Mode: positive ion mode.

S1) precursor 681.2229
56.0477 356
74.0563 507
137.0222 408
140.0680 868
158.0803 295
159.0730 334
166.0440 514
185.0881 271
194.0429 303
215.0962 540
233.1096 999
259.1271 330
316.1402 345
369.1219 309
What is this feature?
Low-mass fragments fit 56.0477 C3H6N+. Retention time: 1.2 min.

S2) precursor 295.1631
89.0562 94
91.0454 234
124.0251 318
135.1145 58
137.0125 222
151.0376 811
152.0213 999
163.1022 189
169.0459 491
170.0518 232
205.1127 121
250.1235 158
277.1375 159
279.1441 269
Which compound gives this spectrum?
Ion formula C13H24N2NaO4+; adduct and structure open. This scan alone may not settle the call. Retention time: 1.5 min.

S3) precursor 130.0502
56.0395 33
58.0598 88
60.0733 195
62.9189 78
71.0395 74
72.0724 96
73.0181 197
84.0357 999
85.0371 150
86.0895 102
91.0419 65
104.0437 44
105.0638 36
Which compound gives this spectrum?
Ion formula C5H8NO3+; adduct and structure open. This scan alone may not settle the call. Some main peaks are unassigned, so the spectrum may be mixed. Retention time: 1.5 min.

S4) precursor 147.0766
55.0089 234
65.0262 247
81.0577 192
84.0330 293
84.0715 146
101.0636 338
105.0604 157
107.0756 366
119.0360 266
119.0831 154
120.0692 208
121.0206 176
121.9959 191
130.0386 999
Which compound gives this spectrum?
Ion formula C5H11N2O3+; adduct and structure open. This scan alone may not settle the call. Some main peaks are unassigned, so the spectrum may be mixed. Retention time: 1.5 min.

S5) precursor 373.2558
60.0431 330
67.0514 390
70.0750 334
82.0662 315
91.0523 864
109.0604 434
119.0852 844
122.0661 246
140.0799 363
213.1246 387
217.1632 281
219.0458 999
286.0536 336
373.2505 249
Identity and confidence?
Low-mass fragments fit 119.0852 C9H11+, 82.0662 C5H8N+, 60.0431 C2H6NO+. Retention time: 1.7 min.

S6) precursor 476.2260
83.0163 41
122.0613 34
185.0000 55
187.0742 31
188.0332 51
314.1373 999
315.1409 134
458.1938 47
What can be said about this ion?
Best ion formula, uncertain: C25H34NO8+. Retention time: 1.8 min.
Peak formulas, by exact mass: 188.0332 C10H6NO3+; 314.1373 C18H20NO4+

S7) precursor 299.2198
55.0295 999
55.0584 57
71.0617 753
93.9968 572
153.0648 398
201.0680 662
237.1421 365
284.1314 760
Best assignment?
Low-mass fragments fit 71.0617 C3H7N2+, 55.0295 C2H3N2+. Retention time: 1.8 min.

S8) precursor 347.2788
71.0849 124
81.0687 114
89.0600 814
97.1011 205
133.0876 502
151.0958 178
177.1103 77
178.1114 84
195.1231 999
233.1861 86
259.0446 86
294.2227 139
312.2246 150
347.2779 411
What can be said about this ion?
Ion C19H39O5+, likely [M+H]+ of C19H38O5; structure open. Retention time: 1.9 min.
Peak formulas, by exact mass: 71.0849 C5H11+; 81.0687 C6H9+; 97.1011 C7H13+; 151.0958 C6H15O4+; 195.1231 C8H19O5+; 347.2779 precursor

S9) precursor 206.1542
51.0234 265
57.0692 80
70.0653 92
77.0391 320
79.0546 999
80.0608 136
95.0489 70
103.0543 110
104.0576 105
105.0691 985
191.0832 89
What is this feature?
Best ion formula, uncertain: C13H20NO+. Retention time: 1.9 min.
Peak formulas, by exact mass: 51.0234 C4H3+; 57.0692 C4H9+; 70.0653 C4H8N+; 77.0391 C6H5+; 79.0546 C6H7+; 95.0489 C6H7O+; 103.0543 C8H7+; 105.0691 C8H9+

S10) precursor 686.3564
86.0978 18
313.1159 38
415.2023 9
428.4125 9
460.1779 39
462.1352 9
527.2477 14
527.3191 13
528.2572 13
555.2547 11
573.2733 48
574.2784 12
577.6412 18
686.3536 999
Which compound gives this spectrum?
Best ion formula, uncertain: C33H53N5NaO7S+. Another ion of the same compound would help confirm this. Retention time: 1.9 min.
Peak formulas, by exact mass: 462.1352 C21H24N3O7S+; 686.3536 precursor

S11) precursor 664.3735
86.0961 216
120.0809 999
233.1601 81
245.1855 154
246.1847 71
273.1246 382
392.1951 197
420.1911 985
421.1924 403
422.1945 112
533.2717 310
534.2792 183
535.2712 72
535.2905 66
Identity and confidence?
Ion C33H54N5O7S+, likely [M+H]+ of C33H53N5O7S; structure open. Retention time: 1.9 min.
Peak formulas, by exact mass: 86.0961 C5H12N+; 120.0809 C8H10N+; 233.1601 C9H21N4O3+; 245.1855 C12H25N2O3+; 246.1847 C16H24NO+; 533.2717 C28H41N2O6S+; 534.2792 C31H40N3O3S+
Ranked candidates for C33H53N5O7S [M+H]+: 38% CCC(C)C(NC(=O)C(NC(=O)C(Cc1ccccc1)NC(=O)C(CC(C)C)NC(=O)C(CCSC)NC=O)C(C)CC)C(=O)O; 5% CSCCC(NC=O)C(=O)NC(CC(C)C)C(=O)NC(CC(C)C)C(=O)NC(CC(C)C)C(=O)NC(Cc1ccccc1)C(=O)O; 3% CCC(C)C(NC(=O)C(CC(C)C)NC(=O)C(Cc1ccccc1)NC(=O)C(NC(=O)C(CCSC)NC(C)=O)C(C)C)C(=O)O (in silico); 54% not listed

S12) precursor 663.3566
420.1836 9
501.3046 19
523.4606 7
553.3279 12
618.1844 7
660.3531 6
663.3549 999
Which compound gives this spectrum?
Best ion formula, uncertain: C31H52N4NaO10+. Another ion of the same compound would help confirm this. Retention time: 2.0 min.

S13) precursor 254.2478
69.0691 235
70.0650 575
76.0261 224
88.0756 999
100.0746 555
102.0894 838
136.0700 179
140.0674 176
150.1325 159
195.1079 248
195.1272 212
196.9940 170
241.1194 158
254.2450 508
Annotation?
Ion C16H32NO+, likely [M+H]+ of C16H31NO; structure open. Retention time: 2.0 min.
Peak formulas, by exact mass: 69.0691 C5H9+; 70.0650 C4H8N+; 88.0756 C4H10NO+; 100.0746 C5H10NO+; 102.0894 C5H12NO+; 254.2450 precursor

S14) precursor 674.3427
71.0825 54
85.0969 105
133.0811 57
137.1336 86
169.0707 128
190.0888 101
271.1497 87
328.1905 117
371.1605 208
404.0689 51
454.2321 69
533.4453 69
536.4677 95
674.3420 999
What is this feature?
Low-mass fragments fit 137.1336 C10H17+. Retention time: 2.3 min.

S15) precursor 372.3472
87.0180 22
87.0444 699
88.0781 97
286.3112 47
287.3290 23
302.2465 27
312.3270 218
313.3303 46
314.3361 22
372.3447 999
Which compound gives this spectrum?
Ion C22H46NO3+, likely [M+H]+ of C22H45NO3; structure open. Retention time: 2.7 min.
Peak formulas, by exact mass: 87.0444 C4H7O2+; 286.3112 C18H40NO+ (loss of C4H6O2); 312.3270 C20H42NO+ (loss of C2H4O2); 372.3447 precursor
Ranked candidates for C22H45NO3 [M+H]+: 17% CCCCCCCCCCCCCCCCN(CCO)CCOC(C)=O (in silico); 83% not listed

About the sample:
Sample origin: Antarctic bacteria
Mass spectrometer: Agilent QTOF
Preparation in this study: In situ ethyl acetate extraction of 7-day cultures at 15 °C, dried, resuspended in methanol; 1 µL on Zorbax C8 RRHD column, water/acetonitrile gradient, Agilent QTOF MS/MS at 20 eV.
Sample: treatment: untreated control; medium: CGA
Project: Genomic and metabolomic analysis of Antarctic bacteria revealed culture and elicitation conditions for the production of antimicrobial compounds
